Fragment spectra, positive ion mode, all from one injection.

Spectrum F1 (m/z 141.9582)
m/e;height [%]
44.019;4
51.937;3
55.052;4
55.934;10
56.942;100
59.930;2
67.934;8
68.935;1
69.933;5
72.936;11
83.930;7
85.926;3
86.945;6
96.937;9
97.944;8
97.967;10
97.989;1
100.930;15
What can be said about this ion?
Likely inorganic or metal-containing ion. Estimated probability 0.80.

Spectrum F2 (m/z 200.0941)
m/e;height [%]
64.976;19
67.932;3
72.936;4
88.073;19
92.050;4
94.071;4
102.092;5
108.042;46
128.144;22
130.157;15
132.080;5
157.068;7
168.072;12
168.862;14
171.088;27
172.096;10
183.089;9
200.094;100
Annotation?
By mass alone: 132.080 C9H10N+, 92.050 C6H6N+.

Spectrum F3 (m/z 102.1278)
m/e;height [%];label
41.039;5;C3H5+ loss of C3H11N
44.049;10;C2H6N+ loss of C4H10
46.028;1;
46.065;43;C2H8N+ loss of C4H8
56.049;2;
57.069;7;C4H9+ loss of C2H7N
58.065;100;C3H8N+ loss of C3H8
60.043;2;
72.080;17;C4H10N+ loss of C2H6
73.952;1;
74.096;44;C4H12N+ loss of C2H4
87.068;3;
102.127;56;C6H16N+ precursor
Annotation?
Likely Triethylamine, CCN(CC)CC (C6H15N, [M+H]+). Estimated probability 0.80.
Chance of each structure for C6H15N [M+H]+: Triethylamine, CCN(CC)CC (80%); not listed (20%)

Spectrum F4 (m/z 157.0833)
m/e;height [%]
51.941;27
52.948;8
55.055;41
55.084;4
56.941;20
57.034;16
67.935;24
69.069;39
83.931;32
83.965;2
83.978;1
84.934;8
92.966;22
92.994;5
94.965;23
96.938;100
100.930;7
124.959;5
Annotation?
Likely inorganic or metal-containing ion. This scan alone may not settle the call. Estimated probability 0.78.

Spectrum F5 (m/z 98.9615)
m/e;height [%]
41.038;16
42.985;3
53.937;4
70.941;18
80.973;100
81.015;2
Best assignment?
Likely inorganic or metal-containing ion. Estimated probability 0.80.

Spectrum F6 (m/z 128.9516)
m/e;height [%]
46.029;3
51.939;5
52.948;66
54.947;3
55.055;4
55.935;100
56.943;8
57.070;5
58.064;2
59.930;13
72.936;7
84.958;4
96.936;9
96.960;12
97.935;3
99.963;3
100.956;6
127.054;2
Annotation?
Likely inorganic or metal-containing ion. Estimated probability 0.80.

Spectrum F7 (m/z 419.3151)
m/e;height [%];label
43.055;15;C3H7+
44.057;12;
57.070;49;C4H9+
71.085;100;C5H11+
73.046;9;
85.101;50;C6H13+
99.041;6;
127.146;6;
149.023;70;C8H5O3+
209.077;9;
237.075;6;
239.070;7;
253.935;8;
266.990;5;
327.801;6;
350.765;7;
354.818;6;
374.302;6;
Identity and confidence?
Tentative composition C26H43O4+. The call may need more than this one scan. Estimated probability 0.65.

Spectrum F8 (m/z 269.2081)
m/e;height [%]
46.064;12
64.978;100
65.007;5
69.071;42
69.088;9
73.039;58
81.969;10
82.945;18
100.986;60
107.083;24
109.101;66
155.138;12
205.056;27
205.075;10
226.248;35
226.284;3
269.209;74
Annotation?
Unassigned.

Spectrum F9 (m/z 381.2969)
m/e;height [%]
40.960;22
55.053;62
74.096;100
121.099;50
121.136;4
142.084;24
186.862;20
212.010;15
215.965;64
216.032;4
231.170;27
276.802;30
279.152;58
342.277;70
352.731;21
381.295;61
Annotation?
By mass alone: 74.096 C4H12N+, 55.053 C4H7+.

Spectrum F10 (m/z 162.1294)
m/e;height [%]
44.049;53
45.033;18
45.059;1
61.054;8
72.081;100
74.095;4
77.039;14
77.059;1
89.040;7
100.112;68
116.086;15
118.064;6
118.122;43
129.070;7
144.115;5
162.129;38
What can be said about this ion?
Mass differences fit C2H6O to 116.086. By mass alone: 100.112 C6H14N+, 77.039 C6H5+, 44.049 C2H6N+.

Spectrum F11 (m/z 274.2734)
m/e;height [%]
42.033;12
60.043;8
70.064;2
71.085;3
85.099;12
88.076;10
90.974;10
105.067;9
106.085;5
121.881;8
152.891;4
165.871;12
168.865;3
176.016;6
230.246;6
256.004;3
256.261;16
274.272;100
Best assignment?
Composition C16H36NO2+; not identified further.

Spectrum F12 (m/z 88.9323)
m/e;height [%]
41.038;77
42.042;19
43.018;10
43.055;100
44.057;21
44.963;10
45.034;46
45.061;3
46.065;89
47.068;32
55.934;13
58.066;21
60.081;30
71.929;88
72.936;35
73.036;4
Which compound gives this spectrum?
Reads as iron adduct ion (FeHO2+). Estimated probability 0.97.

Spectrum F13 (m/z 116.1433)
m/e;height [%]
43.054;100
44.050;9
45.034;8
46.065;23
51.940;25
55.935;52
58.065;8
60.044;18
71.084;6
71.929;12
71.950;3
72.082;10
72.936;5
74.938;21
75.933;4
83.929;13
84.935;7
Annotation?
C7H18N+; most likely C7H17N as [M+H]+. No structure assigned. Some main peaks are unassigned, so the spectrum may be mixed.

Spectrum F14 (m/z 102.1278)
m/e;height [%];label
41.039;8;C3H5+ loss of C3H11N
43.054;2;
44.050;9;C2H6N+ loss of C4H10
46.030;2;
46.065;43;C2H8N+ loss of C4H8
57.070;6;C4H9+ loss of C2H7N
57.934;1;
58.065;100;C3H8N+ loss of C3H8
72.080;13;C4H10N+ loss of C2H6
72.936;1;
74.059;1;
74.096;64;C4H12N+ loss of C2H4
87.067;3;
102.127;51;C6H16N+ precursor
What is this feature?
Likely Triethylamine, CCN(CC)CC (C6H15N, [M+H]+). Estimated probability 0.80.
Chance of each structure for C6H15N [M+H]+: Triethylamine, CCN(CC)CC (80%); not listed (20%)

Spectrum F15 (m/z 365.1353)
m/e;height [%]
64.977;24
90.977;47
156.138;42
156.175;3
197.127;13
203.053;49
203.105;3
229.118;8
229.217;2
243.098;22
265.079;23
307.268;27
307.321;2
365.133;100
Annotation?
By mass alone: 156.175 C10H22N+, 156.138 C9H18NO+.

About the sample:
Source: Homo sapiens
Instrument: 6545 Q-TOF LC/MS
Title: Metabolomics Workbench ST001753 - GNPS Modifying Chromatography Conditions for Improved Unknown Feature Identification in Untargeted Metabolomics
Keywords: GNPS
